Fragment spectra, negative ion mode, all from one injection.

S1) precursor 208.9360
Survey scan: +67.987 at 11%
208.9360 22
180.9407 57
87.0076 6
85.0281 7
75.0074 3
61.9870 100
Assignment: Reads as inorganic or metal-containing ion. It comes off at 665 s. Collision energy 30.

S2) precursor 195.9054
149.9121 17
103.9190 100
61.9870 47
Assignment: Reads as inorganic or metal-containing ion. The spectrum may be mixed. It comes off at 667 s. Collision energy 30.

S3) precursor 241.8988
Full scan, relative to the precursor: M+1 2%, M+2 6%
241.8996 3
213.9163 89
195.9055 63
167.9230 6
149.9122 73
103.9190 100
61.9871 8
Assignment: Reads as inorganic or metal-containing ion. It comes off at 664 s. Collision energy 30.

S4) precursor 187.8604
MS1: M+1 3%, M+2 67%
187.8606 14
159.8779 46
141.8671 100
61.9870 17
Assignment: Reads as inorganic or metal-containing ion. It comes off at 663 s. Collision energy 30.

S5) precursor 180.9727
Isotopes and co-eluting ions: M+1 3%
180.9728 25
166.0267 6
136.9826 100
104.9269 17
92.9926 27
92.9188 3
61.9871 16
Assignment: Reads as inorganic or metal-containing ion. It comes off at 666 s. Collision energy 30.

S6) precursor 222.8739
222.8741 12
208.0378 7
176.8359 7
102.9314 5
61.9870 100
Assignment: Reads as inorganic or metal-containing ion. It comes off at 664 s. Collision energy 30.

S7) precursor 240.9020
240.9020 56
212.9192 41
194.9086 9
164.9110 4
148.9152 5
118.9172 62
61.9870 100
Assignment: Reads as inorganic or metal-containing ion. It comes off at 667 s. Collision energy 30.

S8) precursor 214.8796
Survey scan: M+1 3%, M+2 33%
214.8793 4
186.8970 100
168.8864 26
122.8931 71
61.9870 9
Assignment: Reads as inorganic or metal-containing ion. It comes off at 664 s. Collision energy 30.

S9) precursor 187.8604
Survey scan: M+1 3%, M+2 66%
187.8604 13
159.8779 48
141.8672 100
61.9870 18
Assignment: Reads as inorganic or metal-containing ion. It comes off at 667 s. Collision energy 30.

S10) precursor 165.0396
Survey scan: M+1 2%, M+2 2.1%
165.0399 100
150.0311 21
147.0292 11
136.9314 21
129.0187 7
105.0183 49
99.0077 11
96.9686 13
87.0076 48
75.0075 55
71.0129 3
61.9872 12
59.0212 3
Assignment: Ion formula probably C5H9O6-. This spectrum alone may not be enough to confirm it. It comes off at 667 s. Collision energy 30.
Fragment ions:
71.0129 C3H3O2- loss of C2H6O4
75.0075 C2H3O3- loss of C3H6O3
87.0076 C3H3O3- loss of C2H6O3
99.0077 C4H3O3- loss of CH6O3
105.0183 C3H5O4- loss of C2H4O2
129.0187 C5H5O4- loss of 2 H2O
147.0292 C5H7O5- loss of H2O
165.0399 C5H9O6- precursor

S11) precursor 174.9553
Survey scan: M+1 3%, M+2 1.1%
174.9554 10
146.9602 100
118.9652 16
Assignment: Reads as inorganic or metal-containing ion. It comes off at 663 s. Collision energy 30.

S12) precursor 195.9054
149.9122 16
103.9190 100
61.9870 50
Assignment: Reads as inorganic or metal-containing ion. The spectrum may be mixed. It comes off at 663 s. Collision energy 30.

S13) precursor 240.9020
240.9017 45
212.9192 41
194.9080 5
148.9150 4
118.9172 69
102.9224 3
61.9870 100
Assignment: Reads as inorganic or metal-containing ion. It comes off at 663 s. Collision energy 30.

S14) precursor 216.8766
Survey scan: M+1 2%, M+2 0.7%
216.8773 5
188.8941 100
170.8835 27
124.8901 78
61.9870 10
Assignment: Reads as inorganic or metal-containing ion. It comes off at 665 s. Collision energy 30.

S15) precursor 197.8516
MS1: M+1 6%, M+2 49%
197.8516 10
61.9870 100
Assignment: Reads as inorganic or metal-containing ion. This scan alone may not settle the call. It comes off at 665 s. Collision energy 30.

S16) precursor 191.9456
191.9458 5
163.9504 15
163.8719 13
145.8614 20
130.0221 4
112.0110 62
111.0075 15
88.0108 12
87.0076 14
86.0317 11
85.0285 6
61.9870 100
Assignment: Reads as inorganic or metal-containing ion. This scan alone may not settle the call. The spectrum may be mixed. It comes off at 665 s. Collision energy 30.

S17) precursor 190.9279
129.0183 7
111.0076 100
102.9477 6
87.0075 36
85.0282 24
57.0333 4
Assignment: Reads as inorganic or metal-containing ion. This scan alone may not settle the call. The spectrum may be mixed. It comes off at 666 s. Collision energy 30.

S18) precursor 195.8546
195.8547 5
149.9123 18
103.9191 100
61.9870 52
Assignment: Reads as inorganic or metal-containing ion. The spectrum may be mixed. It comes off at 665 s. Collision energy 30.

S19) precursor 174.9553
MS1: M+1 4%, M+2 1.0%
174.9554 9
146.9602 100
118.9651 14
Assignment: Reads as inorganic or metal-containing ion. It comes off at 666 s. Collision energy 30.

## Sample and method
Organism or sample type: Arabidopsis thaliana
Instrument: Thermo Q Exactive HF hybrid Orbitrap
Sample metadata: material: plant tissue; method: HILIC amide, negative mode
Dataset: Arabidopsis Nit1 knockout metabolomics
